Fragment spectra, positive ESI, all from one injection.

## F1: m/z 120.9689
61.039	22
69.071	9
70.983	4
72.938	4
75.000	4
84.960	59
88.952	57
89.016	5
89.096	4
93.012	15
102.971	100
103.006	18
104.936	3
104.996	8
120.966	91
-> Likely inorganic or metal-containing ion. (p = 0.80). It comes off at 5.0 min.

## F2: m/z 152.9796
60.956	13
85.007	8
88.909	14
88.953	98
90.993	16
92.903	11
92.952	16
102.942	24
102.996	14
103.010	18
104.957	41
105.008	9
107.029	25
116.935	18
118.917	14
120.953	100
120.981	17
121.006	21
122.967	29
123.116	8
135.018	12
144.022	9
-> Likely inorganic or metal-containing ion. (p = 0.80). It comes off at 4.8 min.

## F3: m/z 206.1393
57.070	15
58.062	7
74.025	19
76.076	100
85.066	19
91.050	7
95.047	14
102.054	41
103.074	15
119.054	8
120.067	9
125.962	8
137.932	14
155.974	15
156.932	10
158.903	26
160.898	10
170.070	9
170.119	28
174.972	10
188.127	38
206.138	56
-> Tentatively Dexpanthenol, CC(C)(CO)C(O)C(=O)NCCCO (C9H19NO4, [M+H]+). This scan alone may not settle the call. (p = 0.54). It comes off at 4.8 min.
Peaks: m/z 57.070 C4H9+ | m/z 76.076 C3H10NO+ | m/z 85.066 C5H9O+ | m/z 102.054 C4H8NO2+ | m/z 120.067 C4H10NO3+ (loss of C5H10O) | m/z 170.119 C9H16NO2+ (loss of 2 H2O) | m/z 188.127 C9H18NO3+ (loss of H2O) | m/z 206.138 C9H20NO4+ (precursor)
Ranked candidates for C9H19NO4 [M+H]+: Dexpanthenol, CC(C)(CO)C(O)C(=O)NCCCO (54%) | none of these (46%)

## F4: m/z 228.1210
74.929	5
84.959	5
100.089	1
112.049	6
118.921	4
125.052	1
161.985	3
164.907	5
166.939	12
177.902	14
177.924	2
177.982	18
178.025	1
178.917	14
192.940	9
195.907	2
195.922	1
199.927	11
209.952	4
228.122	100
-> The ion is C9H19NNaO4+. Another ion of the same compound would help confirm this. It comes off at 4.8 min.

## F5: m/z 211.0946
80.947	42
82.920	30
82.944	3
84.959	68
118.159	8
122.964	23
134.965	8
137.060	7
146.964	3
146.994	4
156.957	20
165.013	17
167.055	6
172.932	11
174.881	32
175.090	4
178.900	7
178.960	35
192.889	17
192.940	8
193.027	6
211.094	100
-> Tentative composition C9H16NaO4+. Another ion of the same compound would help confirm this. Some main peaks are unassigned, so the spectrum may be mixed. It comes off at 4.9 min.

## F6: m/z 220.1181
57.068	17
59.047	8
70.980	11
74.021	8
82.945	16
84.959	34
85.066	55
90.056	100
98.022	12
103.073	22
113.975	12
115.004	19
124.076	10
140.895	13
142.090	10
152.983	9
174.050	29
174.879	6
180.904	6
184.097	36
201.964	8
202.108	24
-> Tentatively pantothenic acid, CC(C)(CO)C(O)C(=O)NCCC(=O)O (C9H17NO5, [M+H]+). (p = 0.58). It comes off at 4.8 min.
Peaks: m/z 85.066 C5H9O+ | m/z 90.056 C3H8NO2+ | m/z 124.076 C7H10NO+ (loss of C2H8O4) | m/z 184.097 C9H14NO3+ (loss of 2 H2O) | m/z 202.108 C9H16NO4+ (loss of H2O)
Ranked candidates for C9H17NO5 [M+H]+: pantothenic acid, CC(C)(CO)C(O)C(=O)NCCC(=O)O (58%) | none of these (42%)

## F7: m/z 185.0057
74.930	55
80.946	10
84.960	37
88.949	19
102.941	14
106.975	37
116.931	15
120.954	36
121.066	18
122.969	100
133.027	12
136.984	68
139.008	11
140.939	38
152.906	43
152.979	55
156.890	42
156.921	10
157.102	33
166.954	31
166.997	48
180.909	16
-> Likely inorganic or metal-containing ion. This scan alone may not settle the call. (p = 0.78). It comes off at 4.9 min.

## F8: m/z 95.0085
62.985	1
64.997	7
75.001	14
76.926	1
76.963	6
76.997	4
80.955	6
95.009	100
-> Neutral losses: H2O to 76.997, HF to 75.001, CH2O to 64.997. Formula: undetermined. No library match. It comes off at 4.8 min.

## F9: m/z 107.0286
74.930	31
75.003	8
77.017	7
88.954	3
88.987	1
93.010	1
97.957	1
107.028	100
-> Neutral losses: CH2O to 77.017, CH4O to 75.003. Formula: undetermined. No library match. It comes off at 4.8 min.

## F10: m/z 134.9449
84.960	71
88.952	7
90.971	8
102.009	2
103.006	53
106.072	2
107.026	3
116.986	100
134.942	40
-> Likely inorganic or metal-containing ion. (p = 0.80). It comes off at 5.0 min.

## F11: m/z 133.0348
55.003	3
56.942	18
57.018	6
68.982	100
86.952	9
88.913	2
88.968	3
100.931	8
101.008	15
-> Reads as magnesium adduct ion (MgC3H9O4+). (p = 0.74). It comes off at 4.8 min.

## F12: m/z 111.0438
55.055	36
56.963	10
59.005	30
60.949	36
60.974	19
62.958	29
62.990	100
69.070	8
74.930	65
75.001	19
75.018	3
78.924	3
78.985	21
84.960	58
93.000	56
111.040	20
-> Tentative composition C6H7O2+. Some main peaks are unassigned, so the spectrum may be mixed. It comes off at 5.0 min.

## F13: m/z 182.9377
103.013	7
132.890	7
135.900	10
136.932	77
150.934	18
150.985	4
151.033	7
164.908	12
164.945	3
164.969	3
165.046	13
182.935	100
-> Likely inorganic or metal-containing ion. (p = 0.80). It comes off at 4.9 min.

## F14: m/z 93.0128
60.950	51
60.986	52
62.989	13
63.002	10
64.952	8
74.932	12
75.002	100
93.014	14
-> CH5N2OS+; most likely CH4N2OS as [M+H]+. No structure assigned. This scan alone may not settle the call. (p = 0.75). It comes off at 4.8 min.
Ranked candidates for CH4N2OS [M+H]+: hydroxythiourea, NC(=S)NO (8%) | diazenyl-methyl-oxidosulfanium, C[S+]([O-])N=N (5%) | hydroxy (1E)-N-aminomethanimidothioate, NN=CSO (3%) | none of these (84%)

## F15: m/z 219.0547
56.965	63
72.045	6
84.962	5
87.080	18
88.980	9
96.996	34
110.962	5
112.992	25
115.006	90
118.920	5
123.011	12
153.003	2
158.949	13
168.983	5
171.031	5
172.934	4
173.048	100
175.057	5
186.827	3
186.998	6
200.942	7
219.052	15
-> Reads as calcium adduct ion (CaC7H15O5+). (p = 0.86). It comes off at 4.8 min.

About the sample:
Sample origin: Mus musculus
Acquired on: 6545 Q-TOF LC/MS
Latitude and longitude as deposited: 40.00 N, 83.02 W
Material: bronchoalveolar lavage fluid
Extract: chloroform-methanol-water (1:3:1)
Health: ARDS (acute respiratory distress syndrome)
Treatment: IL-10 engineered extracellular vesicles
Study: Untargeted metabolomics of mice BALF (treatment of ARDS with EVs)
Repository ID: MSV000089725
